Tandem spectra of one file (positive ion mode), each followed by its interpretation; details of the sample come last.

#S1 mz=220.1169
57.0701 26 C4H9+
67.0545 14 C5H7+
69.0691 9 C5H9+
69.0921 8
72.0453 26
72.0647 9
75.0549 10
85.0664 16
90.0541 100 C3H8NO2+
90.0848 8
98.0235 18 C4H4NO2+
99.0271 9
103.0745 15 C5H11O2+
113.0592 13 C6H9O2+
116.0327 8
142.0848 20
184.0968 23 C9H14NO3+ (loss of 2 H2O)
203.1088 8
Annotation: [M+H]+ of C9H17NO5, probably pantothenic acid, CC(C)(CO)C(O)C(=O)NCCC(=O)O. Observed at 3.3 min.
Ranked candidates for C9H17NO5 [M+H]+: pantothenic acid, CC(C)(CO)C(O)C(=O)NCCC(=O)O 0.82 | something else 0.18

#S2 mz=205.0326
45.0331 31 C2H5O+
55.0177 100 C3H3O+
56.0484 15
60.0441 15
62.0004 9
72.0813 12
83.0121 45 C4H3O2+
87.0432 23 C4H7O2+
96.0427 13
100.0749 12
101.0595 10
104.0136 12
115.0384 33 C5H7O3+ (loss of C2H2O4)
138.0092 10
143.0333 9 C6H7O4+ (loss of CH2O3)
146.0820 15
149.0109 12
160.0084 18
Annotation: Best ion formula, uncertain: C7H9O7+. Observed at 2.2 min.

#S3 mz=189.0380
45.0324 11
55.0192 41
55.0537 9 C4H7+
56.0483 14
57.0343 48 C3H5O+
59.0124 8 C2H3O2+
82.0306 10
83.0180 10
99.0074 8 C4H3O3+ (loss of C3H6O3)
101.0222 12 C4H5O3+ (loss of C3H4O3)
101.0398 8
102.0162 8
110.0245 18
115.0389 16 C5H7O3+ (loss of C2H2O3)
129.0175 100 C5H5O4+ (loss of C2H4O2)
142.0845 16
157.0137 20 C6H5O5+ (loss of CH4O)
157.0326 10
Annotation: Likely formula C7H8O6 ([M+H]+, ion C7H9O6+). Observed at 2.2 min.
Ranked candidates for C7H8O6 [M+H]+: 2-[[5-(2-oxoethoxy)-1,3-dioxol-4-yl]oxy]acetaldehyde, O=CCOC1=C(OCC=O)OCO1 0.20 | 2-(methoxycarbonylmethyl)but-2-enedioic acid, COC(=O)CC(=CC(=O)O)C(=O)O 0.04 | something else 0.76

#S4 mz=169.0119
51.0234 8 C4H3+
53.0387 6 C4H5+
56.0135 6
68.9991 5
69.0330 6 C4H5O+ (loss of C3O4)
71.0145 5
79.0185 13 C5H3O+ (loss of C2H2O4)
81.0329 12 C5H5O+ (loss of C2O4)
91.0487 5
95.0126 38 C5H3O2+ (loss of C2H2O3)
96.0154 5
110.0248 8
119.0845 5
123.0076 100
124.0111 5
141.0180 19 C6H5O4+ (loss of CO)
153.0263 5
169.0115 5 C7H5O5+ precursor
Annotation: Likely formula C7H4O5 ([M+H]+, ion C7H5O5+). Observed at 2.2 min.
Ranked candidates for C7H4O5 [M+H]+: 6-hydroxy-3,4-dioxocyclohexa-1,5-diene-1-carboxylic acid, O=C(O)C1=CC(=O)C(=O)C=C1O 0.09 | O=C(O)c1ccc(O)c2ooc12 0.08 | 6-formyl-4-oxopyran-2-carboxylic acid, O=Cc1cc(=O)cc(C(=O)O)o1 0.03 | 3-(2,5-dioxofuran-3-yl)prop-2-enoic acid, O=C(O)C=CC1=CC(=O)OC1=O 0.03 | something else 0.77

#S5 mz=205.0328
45.0335 42 C2H5O+
55.0182 100 C3H3O+
56.0219 12
59.0491 14 C3H7O+
61.0357 12
77.0092 13
83.0164 15
87.0439 12 C4H7O2+
88.0472 14
115.0375 19
117.0222 10
137.0079 11 C3H5O6+ (loss of C4H4O)
137.0251 12
142.0853 11
144.0172 15
145.0120 11 C5H5O5+ (loss of C2H4O2)
146.0818 19
173.0184 11
Annotation: Best ion formula, uncertain: C7H9O7+. Observed at 2.2 min.

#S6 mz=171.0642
55.0171 18 C3H3O+
55.0379 12
65.0379 12 C5H5+
68.0265 10
68.9954 10
69.0154 8
81.0313 10
83.0486 28 C5H7O+ (loss of C3H4O3)
85.0188 8
92.0481 10
93.0337 44 C6H5O+ (loss of C2H6O3)
97.0305 8
111.0436 93 C6H7O2+ (loss of C2H4O2)
121.0401 56
127.0355 10
139.0396 100 C7H7O3+ (loss of CH4O)
148.9799 11
155.0345 10 C7H7O4+ (loss of CH4)
Annotation: Likely formula C8H10O4 ([M+H]+, ion C8H11O4+). A better scan would help confirm this. Observed at 3.3 min.

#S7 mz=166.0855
77.0390 16 C6H5+ phenyl
77.9252 2
79.0457 4
84.9590 3
91.0533 15 C7H7+ benzyl/tropylium
93.0343 3
93.0702 11 C7H9+ (loss of C2H3NO2)
103.0537 32 C8H7+ (loss of CH5NO2)
104.0590 3
105.0462 10
105.8726 4
107.0477 8
119.0741 3
120.0807 100 C8H10N+ phenylalanine immonium
121.0838 2
125.9863 5
130.8382 2
Annotation: [M+H]+ of C9H11NO2, probably Phenylalanine, NC(Cc1ccccc1)C(=O)O. A better scan would help confirm this. Observed at 2.8 min.
Ranked candidates for C9H11NO2 [M+H]+: Phenylalanine, NC(Cc1ccccc1)C(=O)O 0.75 | 2-amino-2-cyclohepta-2,4,6-trien-1-ylacetic acid, NC(C(=O)O)C1C=CC=CC=C1 0.06 | something else 0.19

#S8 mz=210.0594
61.0283 5 C2H5O2+
68.9976 27 C3HO2+
71.9891 5
81.0340 5 C5H5O+
105.0400 5
111.0069 20 C5H3O3+ (loss of CH9NO4)
116.0030 6
129.0181 100 C5H5O4+ (loss of CH7NO3)
130.0221 20
133.0296 4
139.0030 40
140.0384 4
141.0381 5 C3H9O6+ (loss of C3H3NO)
147.0274 10
152.0666 6
157.0140 59
164.0762 7
175.0233 7 C6H7O6+ (loss of H2O + NH3)
Annotation: [M+NH4]+ of C6H8O7, probably Citric acid, O=C(O)CC(O)(CC(=O)O)C(=O)O. A better scan would help confirm this. Observed at 2.2 min.
Ranked candidates for C6H8O7 [M+NH4]+: Citric acid, O=C(O)CC(O)(CC(=O)O)C(=O)O 0.77 | something else 0.23

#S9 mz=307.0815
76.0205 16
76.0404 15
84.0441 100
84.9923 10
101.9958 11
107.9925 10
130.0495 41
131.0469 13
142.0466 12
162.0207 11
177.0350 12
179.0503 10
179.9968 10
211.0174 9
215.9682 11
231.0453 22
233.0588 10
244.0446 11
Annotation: By mass alone: 130.0495 C5H8NO3+, 84.0441 C4H6NO+. Observed at 2.2 min.

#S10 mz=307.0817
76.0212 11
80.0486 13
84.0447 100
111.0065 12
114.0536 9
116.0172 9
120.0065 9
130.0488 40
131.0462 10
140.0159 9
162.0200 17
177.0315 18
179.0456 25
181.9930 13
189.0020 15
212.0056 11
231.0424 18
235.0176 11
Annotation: By mass alone: 111.0065 C5H3O3+, 84.0447 C4H6NO+, 80.0486 C5H6N+. Observed at 2.2 min.

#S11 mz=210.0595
57.9305 4
68.9968 36 C3HO2+
69.9995 3
111.0082 4 C5H3O3+ (loss of CH9NO4)
112.0114 6
129.0181 100 C5H5O4+ (loss of CH7NO3)
130.0188 6
138.0896 3
139.0023 57
140.0327 10
140.0617 3
141.0077 4
147.0285 26 C5H7O5+ (loss of CH5NO2)
150.0528 3
157.0138 38 C6H5O5+ (loss of 2 H2O + NH3)
159.0537 5
175.0260 15
176.0231 3
Annotation: [M+NH4]+ of C6H8O7, probably Citric acid, O=C(O)CC(O)(CC(=O)O)C(=O)O. A better scan would help confirm this. Observed at 2.2 min.
Ranked candidates for C6H8O7 [M+NH4]+: Citric acid, O=C(O)CC(O)(CC(=O)O)C(=O)O 0.82 | something else 0.18

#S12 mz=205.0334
45.0335 62 C2H5O+
50.9263 12
55.0176 100 C3H3O+
56.0216 10
57.0324 21
59.0147 14
59.0501 11
61.0289 16 C2H5O2+
71.0110 17
71.0486 11 C4H7O+
73.0029 15
83.0128 47 C4H3O2+
83.0270 12
87.0437 51 C4H7O2+
96.0425 11
110.0971 11
115.0406 15
128.0206 10
Annotation: Likely formula C7H8O7 ([M+H]+, ion C7H9O7+). A better scan would help confirm this. Observed at 2.3 min.

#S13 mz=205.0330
45.0341 61 C2H5O+
55.0182 100 C3H3O+
56.0222 15
59.0117 8 C2H3O2+
61.0295 21
69.0309 8
71.0113 9
82.9818 10
83.0137 30
83.0494 8 C5H7O+
84.0181 7
86.0243 7
87.0433 25 C4H7O2+
87.0710 9
89.0230 12 C3H5O3+
127.0322 10
145.0109 9
146.0815 7
Annotation: Likely formula C7H8O7 ([M+H]+, ion C7H9O7+). A better scan would help confirm this. Observed at 2.3 min.

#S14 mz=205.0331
45.0332 68 C2H5O+
55.0171 100 C3H3O+
56.0212 13
57.0338 23 C3H5O+
59.0129 30 C2H3O2+
59.0249 9
60.0453 24
68.0501 13
71.0122 11 C3H3O2+
73.0285 29 C3H5O2+
83.0106 36
85.0253 11
87.0428 36
89.0242 12
115.0387 14 C5H7O3+ (loss of C2H2O4)
116.0424 21
127.0365 14
153.0657 10
Annotation: Likely formula C7H8O7 ([M+H]+, ion C7H9O7+). Observed at 2.3 min.

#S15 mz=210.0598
61.0308 8
68.9971 34 C3HO2+
88.0503 11
89.0384 5
107.0164 7
111.0060 33
115.0021 5 C4H3O4+ (loss of C2H9NO3)
120.0082 7
124.9964 6
129.0174 100 C5H5O4+ (loss of CH7NO3)
139.0018 93
140.0075 7
141.0533 5
146.0022 7
147.0287 31 C5H7O5+ (loss of CH5NO2)
148.0363 8
157.0137 31 C6H5O5+ (loss of 2 H2O + NH3)
158.0190 7
Annotation: [M+NH4]+ of C6H8O7, probably Citric acid, O=C(O)CC(O)(CC(=O)O)C(=O)O. Class: Carboxylic acids and derivatives. Observed at 2.2 min.
Ranked candidates for C6H8O7 [M+NH4]+: Citric acid, O=C(O)CC(O)(CC(=O)O)C(=O)O 0.81 | something else 0.19

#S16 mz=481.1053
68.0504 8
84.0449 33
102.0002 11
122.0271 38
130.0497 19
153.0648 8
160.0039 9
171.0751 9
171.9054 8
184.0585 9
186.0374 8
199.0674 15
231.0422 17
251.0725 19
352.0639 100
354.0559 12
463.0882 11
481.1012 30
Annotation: Mass differences fit C5H7NO3 to 352.0639. By mass alone: 130.0497 C5H8NO3+, 84.0449 C4H6NO+. Observed at 2.4 min.

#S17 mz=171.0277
51.0224 21 C4H3+
53.0409 21
65.0221 9
71.0139 10
75.0106 10
81.0347 40
95.0130 12 C5H3O2+ (loss of C2H4O3)
107.0123 82
109.0283 100 C6H5O2+ (loss of CH2O3)
110.0231 12
124.0129 16
125.0234 34 C6H5O3+ (loss of CH2O2)
127.0209 13
127.0402 29
128.0410 11
135.0079 13
137.0353 9
153.0185 68 C7H5O4+ (loss of H2O)
Annotation: Likely formula C7H6O5 ([M+H]+, ion C7H7O5+). Class: Benzene and substituted derivatives. Observed at 2.2 min.
Ranked candidates for C7H6O5 [M+H]+: Gallic acid, O=C(O)c1cc(O)c(O)c(O)c1 0.35 | 4-hydroxy-3,5-dioxocyclohexene-1-carboxylic acid, O=C(O)C1=CC(=O)C(O)C(=O)C1 0.07 | something else 0.58

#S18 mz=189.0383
55.0185 18 C3H3O+
55.0542 7 C4H7+
56.0492 6
57.0368 12
59.0114 6
74.0617 7
79.0579 7
82.0282 7
83.0127 10 C4H3O2+
95.0142 7
97.0307 6
101.0241 30 C4H5O3+ (loss of C3H4O3)
101.0587 14 C5H9O2+ (loss of C2O4)
110.0239 7
115.0398 13
129.0171 100 C5H5O4+ (loss of C2H4O2)
139.0031 5
157.0107 7
Annotation: Likely formula C7H8O6 ([M+H]+, ion C7H9O6+). Observed at 2.2 min.
Ranked candidates for C7H8O6 [M+H]+: 5-(1-hydroxy-2-methoxyethyl)oxolane-2,3,4-trione, COCC(O)C1OC(=O)C(=O)C1=O 0.10 | 2-[[5-(2-oxoethoxy)-1,3-dioxol-4-yl]oxy]acetaldehyde, O=CCOC1=C(OCC=O)OCO1 0.07 | 3-hydroperoxy-4-prop-2-enoyloxybut-3-enoic acid, C=CC(=O)OC=C(CC(=O)O)OO 0.06 | something else 0.77

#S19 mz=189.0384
45.0408 8
55.0212 8
55.0535 8 C4H7+
57.0324 21 C3H5O+
66.0345 10
71.0119 15 C3H3O2+
84.0433 8
98.0850 11
101.0223 12 C4H5O3+ (loss of C3H4O3)
110.0228 56
112.9667 10
115.0387 16 C5H7O3+ (loss of C2H2O3)
115.0540 9
127.8683 9
129.0186 100 C5H5O4+ (loss of C2H4O2)
130.0199 9
131.0198 9
157.0138 12 C6H5O5+ (loss of CH4O)
Annotation: Likely formula C7H8O6 ([M+H]+, ion C7H9O6+). Observed at 2.3 min.
Ranked candidates for C7H8O6 [M+H]+: methyl 5-hydroxy-3,4-dioxooxane-2-carboxylate, COC(=O)C1OCC(O)C(=O)C1=O 0.14 | 5-(1-hydroxy-2-methoxyethyl)oxolane-2,3,4-trione, COCC(O)C1OC(=O)C(=O)C1=O 0.06 | 2-(methoxycarbonylmethyl)but-2-enedioic acid, COC(=O)CC(=CC(=O)O)C(=O)O 0.04 | 6-methoxy-2,5,6-trioxohexanoic acid, COC(=O)C(=O)CCC(=O)C(=O)O 0.04 | something else 0.72

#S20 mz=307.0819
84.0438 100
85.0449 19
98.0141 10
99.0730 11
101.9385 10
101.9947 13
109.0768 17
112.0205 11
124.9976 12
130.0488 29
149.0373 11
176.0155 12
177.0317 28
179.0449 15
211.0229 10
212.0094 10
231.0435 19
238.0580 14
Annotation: By mass alone: 109.0768 C6H9N2+, 84.0438 C4H6NO+. Observed at 2.2 min.

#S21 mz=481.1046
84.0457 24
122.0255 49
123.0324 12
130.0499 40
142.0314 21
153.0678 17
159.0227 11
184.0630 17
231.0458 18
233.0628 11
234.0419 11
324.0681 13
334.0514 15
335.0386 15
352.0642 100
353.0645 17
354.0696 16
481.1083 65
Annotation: Mass differences fit C5H7NO3 to 352.0642. By mass alone: 130.0499 C5H8NO3+. Observed at 2.5 min.

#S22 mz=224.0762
51.0227 15 C4H3+
57.0337 13 C3H5O+
59.0178 12
68.9960 20 C3HO2+
92.0561 8
96.0526 9
101.0225 26 C4H5O3+
111.0068 9 C5H3O3+
116.0415 10
119.0314 14
129.0176 35 C5H5O4+ (loss of C2H9NO3)
143.0341 100 C6H7O4+ (loss of CH7NO3)
157.0148 14
159.9461 8
161.0470 6
175.0213 11
177.8757 9
179.0355 12
Annotation: Best ion formula, uncertain: C7H14NO7+. Observed at 2.8 min.

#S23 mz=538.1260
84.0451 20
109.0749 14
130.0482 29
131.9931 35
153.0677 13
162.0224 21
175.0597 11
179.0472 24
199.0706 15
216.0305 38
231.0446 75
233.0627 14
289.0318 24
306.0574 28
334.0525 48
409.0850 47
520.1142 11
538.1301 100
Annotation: Mass differences fit C5H7NO3 to 409.0850. By mass alone: 109.0749 C6H9N2+, 84.0451 C4H6NO+. Observed at 2.6 min.

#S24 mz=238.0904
55.0192 15
56.0255 8
59.0127 13 C2H3O2+
85.0255 6
113.0381 7
143.0331 100 C6H7O4+ (loss of C2H9NO3)
161.0452 10
175.0626 13
203.0526 30
Annotation: Likely formula C8H12O7 ([M+NH4]+, ion C8H16NO7+). A better scan would help confirm this. Observed at 2.7 min.

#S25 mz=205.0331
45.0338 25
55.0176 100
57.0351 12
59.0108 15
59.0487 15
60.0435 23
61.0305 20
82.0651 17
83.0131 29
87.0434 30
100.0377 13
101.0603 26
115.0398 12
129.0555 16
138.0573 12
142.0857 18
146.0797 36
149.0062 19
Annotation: The ion is C7H9O7+. Observed at 2.2 min.

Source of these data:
Organism or sample type: Nepenthes x ventrata
Mass spectrometer: Bruker Daltonics maXis series
Study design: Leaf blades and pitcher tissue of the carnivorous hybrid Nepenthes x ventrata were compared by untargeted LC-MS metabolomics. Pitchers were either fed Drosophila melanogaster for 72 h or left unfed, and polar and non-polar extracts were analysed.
Run details: material: pitcher tissue; treatment: untreated (no prey); time: 72 h; extract: polar (methanol buffer); method: concentrated injection, positive mode
Title: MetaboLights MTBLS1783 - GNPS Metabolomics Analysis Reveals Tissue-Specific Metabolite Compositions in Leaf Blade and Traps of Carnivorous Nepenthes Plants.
